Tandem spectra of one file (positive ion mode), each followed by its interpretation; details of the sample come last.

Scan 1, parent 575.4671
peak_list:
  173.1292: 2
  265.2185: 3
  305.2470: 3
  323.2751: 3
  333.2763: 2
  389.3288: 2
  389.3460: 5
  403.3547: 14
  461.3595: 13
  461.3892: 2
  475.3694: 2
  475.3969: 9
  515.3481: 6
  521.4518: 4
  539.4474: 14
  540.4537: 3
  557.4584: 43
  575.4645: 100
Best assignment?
Ion formula probably C36H63O5+. A better scan would help confirm this. Elutes at 2.6 min.
Annotated peaks: 575.4645 precursor; 557.4584 C36H61O4+ (loss of H2O); 539.4474 C36H59O3+ (loss of 2 H2O); 461.3595 C29H49O4+ (loss of C7H14O); 403.3547 C27H47O2+ (loss of C9H16O3); 333.2763 C22H37O2+; 305.2470 C20H33O2+

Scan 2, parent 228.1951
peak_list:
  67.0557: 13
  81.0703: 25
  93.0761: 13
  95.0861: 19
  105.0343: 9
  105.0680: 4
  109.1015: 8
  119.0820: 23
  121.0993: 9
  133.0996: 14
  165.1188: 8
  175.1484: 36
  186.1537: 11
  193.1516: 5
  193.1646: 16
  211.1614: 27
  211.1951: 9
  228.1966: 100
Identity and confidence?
Composition C13H26NO2+; not identified further. A better scan would help confirm this. Elutes at 3.0 min.

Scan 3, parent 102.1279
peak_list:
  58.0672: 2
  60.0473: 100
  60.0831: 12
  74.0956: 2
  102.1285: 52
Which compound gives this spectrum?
Ion formula probably C6H16N+. Elutes at 1.1 min.

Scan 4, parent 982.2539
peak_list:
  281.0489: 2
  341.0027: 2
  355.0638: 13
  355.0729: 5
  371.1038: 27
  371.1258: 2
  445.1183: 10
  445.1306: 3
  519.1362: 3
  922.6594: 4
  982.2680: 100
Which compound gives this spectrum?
Reads as siloxane background ion. A better scan would help confirm this. Elutes at 8.1 min.

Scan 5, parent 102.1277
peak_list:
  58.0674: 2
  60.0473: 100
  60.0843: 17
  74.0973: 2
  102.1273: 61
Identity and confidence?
Ion formula probably C6H16N+. Elutes at 5.2 min.

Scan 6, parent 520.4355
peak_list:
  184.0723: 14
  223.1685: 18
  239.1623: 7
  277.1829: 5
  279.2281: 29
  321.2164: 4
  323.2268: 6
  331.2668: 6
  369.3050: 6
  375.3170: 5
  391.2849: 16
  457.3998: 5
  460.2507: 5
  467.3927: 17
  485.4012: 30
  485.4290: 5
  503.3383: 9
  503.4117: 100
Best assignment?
Formula candidates: C32H58NO4+ (score 0.85, explains 48%). The first would be C32H54O4 as [M+NH4]+. Assuming C32H58NO4+: main product ions: 503.4117 C32H55O4+, 485.4012 C32H53O3+, 391.2849 C24H39O4+, 239.1623 C14H23O3+, 223.1685 C14H23O2+. Elutes at 2.9 min.

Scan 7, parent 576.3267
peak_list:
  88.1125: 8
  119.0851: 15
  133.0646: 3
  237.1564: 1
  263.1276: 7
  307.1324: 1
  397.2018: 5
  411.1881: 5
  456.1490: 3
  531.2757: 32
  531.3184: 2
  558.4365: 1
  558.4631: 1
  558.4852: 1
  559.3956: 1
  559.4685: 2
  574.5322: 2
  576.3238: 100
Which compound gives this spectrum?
Low-mass fragments fit 119.0851 C9H11+, 88.1125 C5H14N+. Elutes at 2.2 min.

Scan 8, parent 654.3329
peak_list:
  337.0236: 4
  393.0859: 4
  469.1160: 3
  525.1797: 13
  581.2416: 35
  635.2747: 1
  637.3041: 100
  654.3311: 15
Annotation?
Tentatively CC(C)(C)c1ccc(OP2(=O)OCC3(CO2)COP(=O)(Oc2ccc(C(C)(C)C)cc2C(C)(C)C)OC3)c(C(C)(C)C)c1 (C33H50O8P2, [M+NH4]+). Elutes at 2.6 min.
Annotated peaks: 654.3311 precursor; 637.3041 C33H51O8P2+ (loss of NH3); 581.2416 C29H43O8P2+ (loss of C4H11N); 525.1797 C25H35O8P2+ (loss of C8H19N); 393.0859 C15H23O8P2+
Candidates for C33H50O8P2 [M+NH4]+, with the chance of each: CC(C)(C)c1ccc(OP2(=O)OCC3(CO2)COP(=O)(Oc2ccc(C(C)(C)C)cc2C(C)(C)C)OC3)c(C(C)(C)C)c1: 0.63; not listed: 0.37

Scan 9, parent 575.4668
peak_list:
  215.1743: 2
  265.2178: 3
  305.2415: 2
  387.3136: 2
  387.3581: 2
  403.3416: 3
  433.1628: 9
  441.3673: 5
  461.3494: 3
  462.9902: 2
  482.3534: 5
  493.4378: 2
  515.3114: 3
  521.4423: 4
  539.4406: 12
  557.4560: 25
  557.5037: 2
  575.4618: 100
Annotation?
Ion formula probably C36H63O5+. A better scan would help confirm this. Elutes at 3.0 min.

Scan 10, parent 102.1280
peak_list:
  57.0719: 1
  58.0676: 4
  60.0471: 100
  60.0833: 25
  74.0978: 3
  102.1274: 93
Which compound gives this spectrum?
Ion formula probably C6H16N+. Much of the strong signal is not assigned to this ion. Elutes at 7.6 min.

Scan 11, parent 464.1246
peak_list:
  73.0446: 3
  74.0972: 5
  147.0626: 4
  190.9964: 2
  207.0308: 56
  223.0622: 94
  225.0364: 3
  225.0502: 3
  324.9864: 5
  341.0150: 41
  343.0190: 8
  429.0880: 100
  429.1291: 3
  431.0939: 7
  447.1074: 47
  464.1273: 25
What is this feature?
Reads as siloxane background ion. Elutes at 3.5 min.

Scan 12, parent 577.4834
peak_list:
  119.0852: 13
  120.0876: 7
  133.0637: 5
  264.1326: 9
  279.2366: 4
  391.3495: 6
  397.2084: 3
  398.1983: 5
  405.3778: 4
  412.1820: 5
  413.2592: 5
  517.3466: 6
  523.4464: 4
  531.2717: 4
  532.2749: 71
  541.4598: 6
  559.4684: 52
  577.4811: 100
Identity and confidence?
Ion formula probably C36H65O5+. A better scan would help confirm this. Elutes at 3.0 min.

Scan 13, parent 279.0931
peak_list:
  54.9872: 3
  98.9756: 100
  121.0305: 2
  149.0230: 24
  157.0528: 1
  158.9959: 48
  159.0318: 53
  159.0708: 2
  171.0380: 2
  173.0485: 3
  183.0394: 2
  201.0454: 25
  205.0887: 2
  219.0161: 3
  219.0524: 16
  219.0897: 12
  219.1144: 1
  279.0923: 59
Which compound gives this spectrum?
Composition C18H16OP+; not identified further. Much of the strong signal is not assigned to this ion. Elutes at 0.1 min.

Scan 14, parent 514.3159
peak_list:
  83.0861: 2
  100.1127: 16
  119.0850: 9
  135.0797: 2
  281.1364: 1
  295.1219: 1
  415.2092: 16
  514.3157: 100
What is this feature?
Formula candidates: C30H44NO6+ (score 0.62, explains 100%). Assuming C30H44NO6+: fragments: 415.2092 C24H31O6+, 281.1364 C15H21O5+, 135.0797 C9H11O+, 119.0850 C9H11+, 100.1127 C6H14N+, 83.0861 C6H11+. Elutes at 0.5 min.

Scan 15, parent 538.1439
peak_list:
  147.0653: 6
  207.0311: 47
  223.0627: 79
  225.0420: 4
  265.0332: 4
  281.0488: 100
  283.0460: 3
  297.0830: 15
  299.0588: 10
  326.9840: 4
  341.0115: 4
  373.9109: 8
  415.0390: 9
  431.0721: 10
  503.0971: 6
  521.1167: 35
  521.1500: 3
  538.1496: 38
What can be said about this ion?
Reads as siloxane background ion. Elutes at 4.1 min.

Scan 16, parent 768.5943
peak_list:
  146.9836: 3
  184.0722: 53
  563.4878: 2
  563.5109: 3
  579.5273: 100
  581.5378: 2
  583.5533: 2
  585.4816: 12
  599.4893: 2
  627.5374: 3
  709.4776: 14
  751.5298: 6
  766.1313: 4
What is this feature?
Likely formula C44H82NO7P ([M+H]+, ion C44H83NO7P+). Elutes at 6.3 min.
Annotated peaks: 184.0722 C5H15NO4P+

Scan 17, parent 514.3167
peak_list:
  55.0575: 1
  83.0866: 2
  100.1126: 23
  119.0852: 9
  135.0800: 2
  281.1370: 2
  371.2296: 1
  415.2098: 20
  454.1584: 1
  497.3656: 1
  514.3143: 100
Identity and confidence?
Low-mass fragments fit 119.0852 C9H11+, 100.1126 C6H14N+. Formula candidates: C30H44NO6+ (score 0.49, explains 79%). Elutes at 0.9 min.

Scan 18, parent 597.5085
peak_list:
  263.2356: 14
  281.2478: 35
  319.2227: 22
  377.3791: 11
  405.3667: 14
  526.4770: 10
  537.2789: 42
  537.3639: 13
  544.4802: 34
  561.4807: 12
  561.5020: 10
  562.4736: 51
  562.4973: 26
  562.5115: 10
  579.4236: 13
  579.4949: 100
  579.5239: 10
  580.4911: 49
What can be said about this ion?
Ion formula probably C36H69O6+. Elutes at 3.1 min.

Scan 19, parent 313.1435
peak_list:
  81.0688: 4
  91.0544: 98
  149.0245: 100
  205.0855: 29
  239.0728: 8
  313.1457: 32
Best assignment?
Composition C19H21O4+; not identified further. Likely class: Benzene and substituted derivatives. Elutes at 2.7 min.
Annotated peaks: 313.1457 precursor; 205.0855 C12H13O3+ (loss of C7H8O); 91.0544 C7H7+; 81.0688 C6H9+

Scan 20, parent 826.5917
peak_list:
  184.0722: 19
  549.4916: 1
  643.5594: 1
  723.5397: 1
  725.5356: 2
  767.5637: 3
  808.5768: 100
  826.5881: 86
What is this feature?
Ion formula probably C46H85NO9P+. This ion alone may not settle the call. Elutes at 5.3 min.

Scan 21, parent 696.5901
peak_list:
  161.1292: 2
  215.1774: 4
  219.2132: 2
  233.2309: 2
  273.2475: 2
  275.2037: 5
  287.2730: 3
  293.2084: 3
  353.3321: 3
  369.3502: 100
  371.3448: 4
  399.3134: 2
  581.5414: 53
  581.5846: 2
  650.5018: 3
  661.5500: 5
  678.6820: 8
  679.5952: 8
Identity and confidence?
Ion formula probably C45H78NO4+. Elutes at 8.6 min.
Annotated peaks: 661.5500 C45H73O3+ (loss of H2O + NH3); 369.3502 C27H45+

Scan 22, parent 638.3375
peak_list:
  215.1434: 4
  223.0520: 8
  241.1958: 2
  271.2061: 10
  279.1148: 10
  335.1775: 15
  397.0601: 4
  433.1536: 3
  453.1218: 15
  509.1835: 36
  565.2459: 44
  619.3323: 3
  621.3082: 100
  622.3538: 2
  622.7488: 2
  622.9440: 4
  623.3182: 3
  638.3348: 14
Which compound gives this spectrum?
Ion formula probably C33H54NO7P2+. Elutes at 4.8 min.
Annotated peaks: 638.3348 precursor; 621.3082 C33H51O7P2+ (loss of NH3); 565.2459 C29H43O7P2+ (loss of C4H11N); 509.1835 C25H35O7P2+ (loss of C8H19N); 453.1218 C21H27O7P2+ (loss of C12H27N); 397.0601 C17H19O7P2+; 271.2061 C19H27O+; 223.0520 C11H12O3P+; 215.1434 C15H19O+
Candidates for C33H50O7P2 [M+NH4]+, with the chance of each: CC(C)(C)c1ccc(OP2OCC3(CO2)COP(=O)(Oc2ccc(C(C)(C)C)cc2C(C)(C)C)OC3)c(C(C)(C)C)c1: 0.39; not listed: 0.61

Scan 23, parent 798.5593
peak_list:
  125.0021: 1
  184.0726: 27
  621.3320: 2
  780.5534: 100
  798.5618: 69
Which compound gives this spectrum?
Tentatively the lipid PC 36:4;O (C44H80NO9P, [M+H]+). A better scan would help confirm this. Elutes at 4.7 min.
Annotated peaks: 798.5618 precursor; 780.5534 C44H79NO8P+ (loss of H2O); 184.0726 C5H15NO4P+

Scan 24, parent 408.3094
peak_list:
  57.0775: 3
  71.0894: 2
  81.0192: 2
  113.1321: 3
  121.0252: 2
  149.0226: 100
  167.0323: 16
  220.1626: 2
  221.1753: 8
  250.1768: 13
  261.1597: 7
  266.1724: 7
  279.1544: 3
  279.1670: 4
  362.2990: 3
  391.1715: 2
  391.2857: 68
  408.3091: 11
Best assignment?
Likely formula C24H38O4 ([M+NH4]+, ion C24H42NO4+). Elutes at 3.0 min.
Annotated peaks: 408.3091 precursor; 391.2857 C24H39O4+ (loss of NH3); 221.1753 C11H25O4+ (loss of C13H17N); 149.0226 C8H5O3+
Candidates for C24H38O4 [M+NH4]+, with the chance of each: Bis(2-ethylhexyl) terephthalate, CCCCC(CC)COC(=O)c1ccc(C(=O)OCC(CC)CCCC)cc1: 0.30; bis(2-ethylhexyl) benzene-1,3-dicarboxylate, CCCCC(CC)COC(=O)c1cccc(C(=O)OCC(CC)CCCC)c1: 0.09; dioctyl benzene-1,4-dicarboxylate, CCCCCCCCOC(=O)c1ccc(C(=O)OCCCCCCCC)cc1: 0.06; bis(6-methylheptyl) benzene-1,3-dicarboxylate, CC(C)CCCCCOC(=O)c1cccc(C(=O)OCCCCCC(C)C)c1: 0.04; dioctyl benzene-1,3-dicarboxylate, CCCCCCCCOC(=O)c1cccc(C(=O)OCCCCCCCC)c1: 0.04; not listed: 0.47

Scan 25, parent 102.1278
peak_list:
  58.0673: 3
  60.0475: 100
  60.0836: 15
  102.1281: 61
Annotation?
Ion formula probably C6H16N+. May be an in-source fragment. Much of the strong signal is not assigned to this ion. Elutes at 5.4 min.

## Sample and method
Organism listed for the study: Homo sapiens
Study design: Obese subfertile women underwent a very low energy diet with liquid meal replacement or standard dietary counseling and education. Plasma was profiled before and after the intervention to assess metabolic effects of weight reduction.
Study: Metabolomics Workbench ST000708 - GNPS - Metabolic effects of weight reduction of very low energy diet vs dietary counseling
MassIVE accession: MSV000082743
